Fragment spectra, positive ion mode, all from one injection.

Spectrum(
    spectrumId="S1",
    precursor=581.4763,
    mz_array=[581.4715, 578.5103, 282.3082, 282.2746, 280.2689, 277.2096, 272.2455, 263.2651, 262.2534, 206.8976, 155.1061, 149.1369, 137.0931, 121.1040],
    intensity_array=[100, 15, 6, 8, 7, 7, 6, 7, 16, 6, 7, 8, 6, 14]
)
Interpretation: Best ion formula, uncertain: C33H66NaO6+. This ion alone may not settle the call. Retention 722 s.

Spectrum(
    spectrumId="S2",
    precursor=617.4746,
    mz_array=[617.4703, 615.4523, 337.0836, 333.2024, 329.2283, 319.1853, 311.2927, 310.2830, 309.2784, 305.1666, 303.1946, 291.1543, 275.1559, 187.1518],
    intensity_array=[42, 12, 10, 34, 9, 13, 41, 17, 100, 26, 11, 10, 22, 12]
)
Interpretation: Formula: undetermined. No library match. Retention 727 s.

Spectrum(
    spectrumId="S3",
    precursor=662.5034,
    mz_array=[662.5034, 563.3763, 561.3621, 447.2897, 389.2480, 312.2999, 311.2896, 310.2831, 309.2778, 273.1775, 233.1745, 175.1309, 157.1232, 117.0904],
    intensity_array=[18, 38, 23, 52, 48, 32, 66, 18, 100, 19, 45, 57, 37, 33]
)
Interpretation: Formula: undetermined. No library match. Retention 728 s.

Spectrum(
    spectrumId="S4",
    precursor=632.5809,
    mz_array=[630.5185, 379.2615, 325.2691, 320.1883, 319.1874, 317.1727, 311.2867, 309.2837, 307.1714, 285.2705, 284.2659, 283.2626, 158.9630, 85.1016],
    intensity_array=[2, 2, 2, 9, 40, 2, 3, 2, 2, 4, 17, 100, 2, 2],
    label=["", "", "", "", "", "", "", "", "", "", "", "C18H35O2+", "", ""]
)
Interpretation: [M+NH4]+ of C37H74O6; a weak lead is CCCCCCCCCCCCCCCC(=O)OCCOCCOCCOCCOCCCCCCCCCCCCC or something close to it. Likely class: Fatty Acyls. Retention 728 s.
Chance of each structure for C37H74O6 [M+NH4]+: CCCCCCCCCCCCCCCC(=O)OCCOCCOCCOCCOCCCCCCCCCCCCC (0.39); none of these (0.61)

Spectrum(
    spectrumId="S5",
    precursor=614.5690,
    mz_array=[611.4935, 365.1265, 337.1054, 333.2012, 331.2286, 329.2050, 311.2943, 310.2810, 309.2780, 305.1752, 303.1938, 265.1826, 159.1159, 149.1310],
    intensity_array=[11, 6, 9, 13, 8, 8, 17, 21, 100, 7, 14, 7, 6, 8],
    label=["", "", "", "", "", "", "C20H39O2+", "", "C20H37O2+", "", "", "", "C12H15+", ""]
)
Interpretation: C37H76NO5+; most likely C37H72O5 as [M+NH4]+. No structure assigned. This scan alone may not settle the call. Retention 734 s.

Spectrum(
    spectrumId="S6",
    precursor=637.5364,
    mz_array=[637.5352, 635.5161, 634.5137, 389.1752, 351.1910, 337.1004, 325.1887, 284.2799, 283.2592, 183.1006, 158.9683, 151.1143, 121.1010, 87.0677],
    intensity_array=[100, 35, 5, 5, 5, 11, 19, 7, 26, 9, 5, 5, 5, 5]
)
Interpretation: Best ion formula, uncertain: C39H73O6+. This scan alone may not settle the call. Retention 736 s.

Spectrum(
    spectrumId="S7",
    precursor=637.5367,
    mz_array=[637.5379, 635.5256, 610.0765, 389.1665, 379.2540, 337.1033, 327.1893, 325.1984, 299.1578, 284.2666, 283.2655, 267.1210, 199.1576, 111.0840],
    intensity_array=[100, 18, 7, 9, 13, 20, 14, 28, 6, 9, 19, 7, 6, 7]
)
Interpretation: Best ion formula, uncertain: C39H73O6+. This scan alone may not settle the call. Retention 740 s.

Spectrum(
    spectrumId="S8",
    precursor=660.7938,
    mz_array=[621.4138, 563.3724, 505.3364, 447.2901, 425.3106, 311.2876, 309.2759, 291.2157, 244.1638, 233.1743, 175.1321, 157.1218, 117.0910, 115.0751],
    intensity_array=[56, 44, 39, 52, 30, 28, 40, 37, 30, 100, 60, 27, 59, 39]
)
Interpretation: By mass alone: 157.1218 C9H17O2+, 117.0910 C6H13O2+, 115.0751 C6H11O2+. Formula: undetermined. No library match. Retention 741 s.

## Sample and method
Sample origin: Homo sapiens
Acquired on: maXis
Study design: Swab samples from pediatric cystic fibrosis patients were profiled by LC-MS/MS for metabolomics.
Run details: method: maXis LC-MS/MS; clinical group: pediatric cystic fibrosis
Project: Pediatric CF samples
MassIVE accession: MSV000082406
